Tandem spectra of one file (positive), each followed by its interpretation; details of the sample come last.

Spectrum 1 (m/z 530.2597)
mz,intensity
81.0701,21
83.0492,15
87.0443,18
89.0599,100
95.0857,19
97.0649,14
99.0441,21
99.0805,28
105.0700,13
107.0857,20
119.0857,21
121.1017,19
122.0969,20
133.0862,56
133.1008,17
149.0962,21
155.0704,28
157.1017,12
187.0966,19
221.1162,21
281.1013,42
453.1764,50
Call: Fragment formulas: 453.1764 C22H29O10+, 281.1013 C14H17O6+, 155.0704 C8H11O3+, 133.0862 C6H13O3+, 99.0805 C6H11O+, 89.0599 C4H9O2+. Likely formula C25H36O11 ([M+NH4]+, ion C25H40NO11+). Estimated probability 0.86. RT = 8.1 min

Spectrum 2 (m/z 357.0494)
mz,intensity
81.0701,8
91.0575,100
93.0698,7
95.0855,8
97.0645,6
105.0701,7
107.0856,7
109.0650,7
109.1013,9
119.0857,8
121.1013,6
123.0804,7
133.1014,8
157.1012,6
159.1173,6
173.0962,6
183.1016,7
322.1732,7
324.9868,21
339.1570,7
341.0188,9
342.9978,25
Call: Small ions: 119.0857 C9H11+, 109.1013 C8H13+, 95.0855 C7H11+. Candidate ion formulas, none certain: C15H18ClN2O2S2+ 0.19. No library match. RT = 8.1 min

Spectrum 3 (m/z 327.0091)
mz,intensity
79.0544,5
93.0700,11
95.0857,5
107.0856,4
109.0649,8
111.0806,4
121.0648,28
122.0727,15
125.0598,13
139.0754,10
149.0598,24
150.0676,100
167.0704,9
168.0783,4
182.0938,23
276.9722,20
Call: Small ions: 125.0598 C7H9O2+, 121.0648 C8H9O+, 93.0700 C7H9+. Candidate ion formulas, none certain: C11H12BrN4O3+ 0.21; C14H12ClO5S+ 0.12. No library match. RT = 7.8 min

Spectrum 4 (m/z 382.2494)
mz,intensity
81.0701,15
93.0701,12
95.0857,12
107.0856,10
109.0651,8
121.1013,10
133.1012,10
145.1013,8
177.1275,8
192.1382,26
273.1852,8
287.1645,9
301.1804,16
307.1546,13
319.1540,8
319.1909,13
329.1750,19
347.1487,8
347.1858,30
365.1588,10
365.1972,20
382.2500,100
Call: Small ions: 95.0857 C7H11+, 93.0701 C7H9+, 81.0701 C6H9+. Formula: undetermined. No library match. RT = 8.0 min

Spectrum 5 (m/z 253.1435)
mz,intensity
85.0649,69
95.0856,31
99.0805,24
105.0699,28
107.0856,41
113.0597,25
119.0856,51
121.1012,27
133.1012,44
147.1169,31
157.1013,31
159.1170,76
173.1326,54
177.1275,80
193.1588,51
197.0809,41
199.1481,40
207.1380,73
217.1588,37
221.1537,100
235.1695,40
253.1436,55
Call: Mass differences fit CH2O2 to 207.1380, C4H8 to 197.0809, C5H8O4 to 121.1012, C6H10O4 to 107.0856. Main product ions: 207.1380 C13H19O2+, 177.1275 C12H17O+, 159.1170 C12H15+, 85.0649 C5H9O+. Likely formula C14H20O4 ([M+H]+, ion C14H21O4+). Estimated probability 0.76. RT = 8.1 min

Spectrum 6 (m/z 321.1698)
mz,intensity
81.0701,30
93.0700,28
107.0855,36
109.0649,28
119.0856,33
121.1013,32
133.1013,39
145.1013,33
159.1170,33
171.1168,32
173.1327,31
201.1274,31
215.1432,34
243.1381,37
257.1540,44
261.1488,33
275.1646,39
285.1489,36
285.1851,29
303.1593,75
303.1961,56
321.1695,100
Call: Mass differences fit H2O to 303.1593, 2 H2O to 285.1489, CH2O2 to 275.1646, CH2O2 + H2O to 257.1540. Peaks explained: 303.1593 C18H23O4+, 275.1646 C17H23O3+, 257.1540 C17H21O2+. Likely formula C18H24O5 ([M+H]+, ion C18H25O5+). Estimated probability 0.90. RT = 7.8 min

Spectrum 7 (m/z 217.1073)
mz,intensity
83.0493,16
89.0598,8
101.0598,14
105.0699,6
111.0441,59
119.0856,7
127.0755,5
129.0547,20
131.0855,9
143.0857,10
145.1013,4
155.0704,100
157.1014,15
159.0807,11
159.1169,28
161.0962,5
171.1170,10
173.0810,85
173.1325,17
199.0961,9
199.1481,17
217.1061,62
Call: Fragments: 173.0810 C8H13O4+, 155.0704 C8H11O3+. Likely formula C10H16O5 ([M+H]+, ion C10H17O5+). Estimated probability 0.78. RT = 7.8 min

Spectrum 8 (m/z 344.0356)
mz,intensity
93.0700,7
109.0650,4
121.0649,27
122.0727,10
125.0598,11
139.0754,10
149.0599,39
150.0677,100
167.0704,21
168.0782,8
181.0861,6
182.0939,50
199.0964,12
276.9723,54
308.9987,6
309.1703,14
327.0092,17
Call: Mass differences fit NH3 to 327.0092. Small ions: 139.0754 C8H11O2+, 125.0598 C7H9O2+, 121.0649 C8H9O+. Candidate ion formulas, none certain: C14H15ClNO5S+ 0.38. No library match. RT = 7.8 min

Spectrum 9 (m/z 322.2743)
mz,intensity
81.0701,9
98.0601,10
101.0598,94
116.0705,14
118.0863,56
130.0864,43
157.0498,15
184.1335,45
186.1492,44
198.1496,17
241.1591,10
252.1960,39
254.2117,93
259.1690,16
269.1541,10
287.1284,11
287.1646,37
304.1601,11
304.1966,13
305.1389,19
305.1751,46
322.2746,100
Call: Mass differences fit C5H8 to 254.2117. Fragments: 254.2117 C15H28NO2+, 101.0598 C5H9O2+. Likely formula C20H35NO2 ([M+H]+, ion C20H36NO2+). Estimated probability 0.80. RT = 7.8 min

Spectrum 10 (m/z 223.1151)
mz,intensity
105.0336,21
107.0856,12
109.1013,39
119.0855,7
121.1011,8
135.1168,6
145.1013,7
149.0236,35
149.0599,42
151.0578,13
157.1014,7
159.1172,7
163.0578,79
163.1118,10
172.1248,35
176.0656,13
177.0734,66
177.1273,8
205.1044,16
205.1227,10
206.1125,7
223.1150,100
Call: Mass differences fit H2O to 205.1044, C2H6O to 177.0734. Fragments: 177.0734 C11H13S+, 163.0578 C10H11S+, 109.1013 C8H13+, 105.0336 C7H5O+. Likely formula C13H18OS ([M+H]+, ion C13H19OS+). Estimated probability 0.80. RT = 8.0 min

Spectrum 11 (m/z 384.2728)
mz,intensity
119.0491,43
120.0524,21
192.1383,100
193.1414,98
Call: Best ion formula, uncertain: C24H35N2O2+. The selected precursor is its M+1 isotope peak. Estimated probability 0.88. RT = 7.9 min

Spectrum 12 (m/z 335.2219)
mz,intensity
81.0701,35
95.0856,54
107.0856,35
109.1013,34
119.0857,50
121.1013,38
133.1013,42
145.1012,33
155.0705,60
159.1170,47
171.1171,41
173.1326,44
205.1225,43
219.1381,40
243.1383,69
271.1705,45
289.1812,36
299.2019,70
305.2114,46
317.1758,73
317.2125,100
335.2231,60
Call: Mass differences fit H2O to 317.2125, CH2O to 305.2114, 2 H2O to 299.2019, C2H6O to 289.1812. Ion formula C20H31O4+; adduct and structure open. Estimated probability 1.00. RT = 7.9 min

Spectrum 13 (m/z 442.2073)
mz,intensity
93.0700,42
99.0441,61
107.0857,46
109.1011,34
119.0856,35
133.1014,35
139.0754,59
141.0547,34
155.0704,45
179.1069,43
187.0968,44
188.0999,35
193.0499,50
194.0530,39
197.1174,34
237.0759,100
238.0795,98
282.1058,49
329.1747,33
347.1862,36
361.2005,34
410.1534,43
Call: Likely formula C21H28O9 ([M+NH4]+, ion C21H32NO9+). This scan alone may not settle the call. Estimated probability 0.92. RT = 8.1 min

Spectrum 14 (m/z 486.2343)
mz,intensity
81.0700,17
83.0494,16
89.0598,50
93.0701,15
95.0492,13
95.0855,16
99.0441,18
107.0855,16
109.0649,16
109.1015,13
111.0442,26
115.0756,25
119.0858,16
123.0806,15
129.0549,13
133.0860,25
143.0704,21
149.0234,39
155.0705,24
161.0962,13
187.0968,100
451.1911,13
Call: Fragments: 187.0968 C9H15O4+, 89.0598 C4H9O2+. Best ion formula, uncertain: C23H36NO10+. Estimated probability 0.75. RT = 7.8 min

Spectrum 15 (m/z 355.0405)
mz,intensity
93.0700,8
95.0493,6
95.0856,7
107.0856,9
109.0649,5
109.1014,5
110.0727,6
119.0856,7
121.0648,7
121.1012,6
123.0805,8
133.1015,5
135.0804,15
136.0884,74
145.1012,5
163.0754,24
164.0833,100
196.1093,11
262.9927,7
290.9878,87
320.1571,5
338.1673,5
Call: Small ions: 135.0804 C9H11O+, 123.0805 C8H11O+, 107.0856 C8H11+. Candidate ion formulas, none certain: C16H16ClO5S+ 0.10. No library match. RT = 7.8 min

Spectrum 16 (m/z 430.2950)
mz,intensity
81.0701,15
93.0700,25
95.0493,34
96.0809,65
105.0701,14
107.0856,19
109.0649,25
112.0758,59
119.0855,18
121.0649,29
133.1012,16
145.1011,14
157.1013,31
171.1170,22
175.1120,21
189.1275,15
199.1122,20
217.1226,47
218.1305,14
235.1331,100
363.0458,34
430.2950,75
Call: Ion formula C26H40NO4+; adduct and structure open. This scan alone may not settle the call. Estimated probability 0.96. RT = 8.0 min

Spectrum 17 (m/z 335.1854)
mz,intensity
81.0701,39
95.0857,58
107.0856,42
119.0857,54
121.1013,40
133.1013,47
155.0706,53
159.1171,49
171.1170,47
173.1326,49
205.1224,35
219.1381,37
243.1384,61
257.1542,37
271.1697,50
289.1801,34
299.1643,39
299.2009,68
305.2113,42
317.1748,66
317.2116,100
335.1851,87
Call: Mass differences fit H2O to 317.1748, 2 H2O to 299.1643, CH2O2 + H2O to 271.1697, C6H10O5 to 173.1326. Fragments: 317.1748 C19H25O4+, 243.1384 C16H19O2+, 95.0857 C7H11+. Ion formula C19H27O5+; adduct and structure open. Estimated probability 1.00. RT = 7.9 min

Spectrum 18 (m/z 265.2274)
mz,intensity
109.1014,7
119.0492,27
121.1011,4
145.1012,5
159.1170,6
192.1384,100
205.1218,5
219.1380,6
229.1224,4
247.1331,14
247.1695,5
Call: Best ion formula, uncertain: C16H29N2O+. The call may need more than this one scan. Estimated probability 0.68. RT = 7.9 min

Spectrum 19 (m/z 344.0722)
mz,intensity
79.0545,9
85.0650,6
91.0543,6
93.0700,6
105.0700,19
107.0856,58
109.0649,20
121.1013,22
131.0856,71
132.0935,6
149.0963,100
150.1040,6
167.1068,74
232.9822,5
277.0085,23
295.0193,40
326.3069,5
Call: Small ions: 131.0856 C10H11+, 121.1013 C9H13+, 107.0856 C8H11+. Candidate ion formulas, none certain: C15H19ClNO4S+ 0.11. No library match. RT = 8.2 min

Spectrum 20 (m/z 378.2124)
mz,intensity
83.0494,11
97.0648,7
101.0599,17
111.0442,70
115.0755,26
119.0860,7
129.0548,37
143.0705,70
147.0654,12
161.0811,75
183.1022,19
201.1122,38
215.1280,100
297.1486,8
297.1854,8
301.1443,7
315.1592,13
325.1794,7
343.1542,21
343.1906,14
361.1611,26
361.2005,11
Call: Assigned ions: 215.1280 C11H19O4+, 201.1122 C10H17O4+, 161.0811 C7H13O4+, 143.0705 C7H11O3+, 129.0548 C6H9O3+, 111.0442 C6H7O2+. Tentatively 9-[2-(5-carboxypentanoyloxy)ethoxy]-9-oxononanoic acid, O=C(O)CCCCCCCC(=O)OCCOC(=O)CCCCC(=O)O or a related isomer (C17H28O8, [M+NH4]+). Estimated probability 0.50. RT = 8.1 min

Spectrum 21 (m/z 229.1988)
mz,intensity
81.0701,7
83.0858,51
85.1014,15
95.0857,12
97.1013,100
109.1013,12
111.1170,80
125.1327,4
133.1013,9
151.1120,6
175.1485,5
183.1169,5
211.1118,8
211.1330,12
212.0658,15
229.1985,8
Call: Assigned ions: 111.1170 C8H15+, 97.1013 C7H13+, 83.0858 C6H11+. Best ion formula, uncertain: C14H29S+. Estimated probability 0.53. RT = 8.2 min

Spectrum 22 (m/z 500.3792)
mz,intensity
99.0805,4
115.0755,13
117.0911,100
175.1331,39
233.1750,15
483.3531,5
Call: Fragment formulas: 233.1750 C12H25O4+, 175.1331 C9H19O3+, 117.0911 C6H13O2+. [M+NH4]+ of C24H50O9, probably PPG (8), CC(O)COC(C)COC(C)COC(C)COC(C)COC(C)COC(C)COC(C)CO. Class: Organooxygen compounds. Estimated probability 0.77. RT = 7.9 min.
Candidates for C24H50O9 [M+NH4]+, with the chance of each: PPG (8), CC(O)COC(C)COC(C)COC(C)COC(C)COC(C)COC(C)COC(C)CO: 0.77; OCCCOCCCOCCCOCCCOCCCOCCCOCCCOCCCO: 0.05; CC(O)COC(C)COC(C)COC(C)COCC(C)OCC(C)OCC(C)OCC(C)O: 0.04; none of these: 0.14

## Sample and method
Source given for the study: environmental samples
Acquired on: Q Exactive
Study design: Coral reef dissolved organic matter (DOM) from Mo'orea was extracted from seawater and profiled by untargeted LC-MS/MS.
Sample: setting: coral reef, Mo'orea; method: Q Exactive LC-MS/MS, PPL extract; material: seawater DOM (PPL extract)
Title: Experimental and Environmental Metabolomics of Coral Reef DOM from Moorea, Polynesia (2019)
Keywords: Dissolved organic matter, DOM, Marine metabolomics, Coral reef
